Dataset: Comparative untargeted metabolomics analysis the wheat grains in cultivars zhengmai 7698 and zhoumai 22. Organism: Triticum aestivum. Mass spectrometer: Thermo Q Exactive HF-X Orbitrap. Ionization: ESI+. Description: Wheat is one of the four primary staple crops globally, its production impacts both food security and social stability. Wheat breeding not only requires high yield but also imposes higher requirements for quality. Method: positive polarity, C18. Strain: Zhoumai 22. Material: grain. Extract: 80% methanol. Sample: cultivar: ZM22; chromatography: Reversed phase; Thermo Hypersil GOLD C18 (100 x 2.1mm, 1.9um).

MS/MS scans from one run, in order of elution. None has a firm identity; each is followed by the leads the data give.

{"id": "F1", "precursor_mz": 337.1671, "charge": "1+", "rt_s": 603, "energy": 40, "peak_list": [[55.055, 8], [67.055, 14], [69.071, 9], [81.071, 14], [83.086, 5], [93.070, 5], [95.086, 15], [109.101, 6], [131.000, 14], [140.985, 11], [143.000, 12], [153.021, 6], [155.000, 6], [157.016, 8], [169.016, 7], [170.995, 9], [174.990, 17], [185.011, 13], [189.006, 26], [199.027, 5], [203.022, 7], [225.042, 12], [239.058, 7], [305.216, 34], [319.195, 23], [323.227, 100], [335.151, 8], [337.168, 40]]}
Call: Small ions: 109.101 C8H13+, 95.086 C7H11+, 93.070 C7H9+, 83.086 C6H11+, 81.071 C6H9+, 69.071 C5H9+, 67.055 C5H7+, 55.055 C4H7+. The spectrum may be mixed.

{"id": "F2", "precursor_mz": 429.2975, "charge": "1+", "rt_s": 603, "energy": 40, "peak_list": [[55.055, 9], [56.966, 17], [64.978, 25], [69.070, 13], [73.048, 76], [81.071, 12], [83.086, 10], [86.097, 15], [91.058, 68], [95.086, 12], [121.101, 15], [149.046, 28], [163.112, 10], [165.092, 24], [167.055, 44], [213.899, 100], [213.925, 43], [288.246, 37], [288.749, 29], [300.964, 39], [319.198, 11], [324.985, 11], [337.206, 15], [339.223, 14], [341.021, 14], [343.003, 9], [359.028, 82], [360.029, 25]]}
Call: Likely siloxane background ion.

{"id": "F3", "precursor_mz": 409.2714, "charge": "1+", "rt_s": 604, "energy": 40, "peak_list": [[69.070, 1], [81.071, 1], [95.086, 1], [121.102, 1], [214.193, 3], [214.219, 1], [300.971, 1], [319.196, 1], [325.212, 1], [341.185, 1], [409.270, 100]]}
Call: Small ions: 121.102 C9H13+, 95.086 C7H11+, 81.071 C6H9+, 69.070 C5H9+.

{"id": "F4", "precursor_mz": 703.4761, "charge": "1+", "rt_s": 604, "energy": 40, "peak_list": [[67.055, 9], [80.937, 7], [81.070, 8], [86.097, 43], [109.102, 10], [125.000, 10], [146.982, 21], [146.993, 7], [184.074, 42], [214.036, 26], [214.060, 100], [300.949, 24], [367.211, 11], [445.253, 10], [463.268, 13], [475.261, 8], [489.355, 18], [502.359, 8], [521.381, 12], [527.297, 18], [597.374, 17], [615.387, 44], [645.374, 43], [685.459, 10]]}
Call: Small ions: 109.102 C8H13+, 86.097 C5H12N+, 81.070 C6H9+, 67.055 C5H7+.

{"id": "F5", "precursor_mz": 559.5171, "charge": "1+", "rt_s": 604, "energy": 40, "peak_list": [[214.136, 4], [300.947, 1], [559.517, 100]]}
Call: Ion formula C34H68N2NaO2+; adduct and structure open. Another ion of the same compound would help confirm this.

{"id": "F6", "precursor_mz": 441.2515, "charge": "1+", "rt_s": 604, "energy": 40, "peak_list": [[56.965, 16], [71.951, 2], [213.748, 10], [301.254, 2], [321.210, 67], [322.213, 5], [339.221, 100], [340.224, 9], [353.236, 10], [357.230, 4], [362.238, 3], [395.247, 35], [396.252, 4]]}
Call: Ranked ion formulas (unconfirmed): C24H33N4O4+ (score 0.08, explains 67%). Precursor loses CH2O2 to 395.247.

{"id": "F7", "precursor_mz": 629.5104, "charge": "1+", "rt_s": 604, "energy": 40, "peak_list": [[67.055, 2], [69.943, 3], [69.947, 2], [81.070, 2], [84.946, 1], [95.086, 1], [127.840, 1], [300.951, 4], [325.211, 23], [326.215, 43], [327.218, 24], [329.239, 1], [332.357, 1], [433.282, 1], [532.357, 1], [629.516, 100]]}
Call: Likely inorganic or metal-containing ion. A better scan would help confirm this. The spectrum may be mixed.

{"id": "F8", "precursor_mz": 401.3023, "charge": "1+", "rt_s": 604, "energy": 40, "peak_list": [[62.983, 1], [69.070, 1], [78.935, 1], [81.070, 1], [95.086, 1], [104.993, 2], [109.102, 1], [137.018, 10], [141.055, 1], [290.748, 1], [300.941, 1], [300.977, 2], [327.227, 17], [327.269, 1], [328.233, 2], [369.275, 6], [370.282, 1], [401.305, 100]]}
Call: Small ions: 109.102 C8H13+, 95.086 C7H11+.
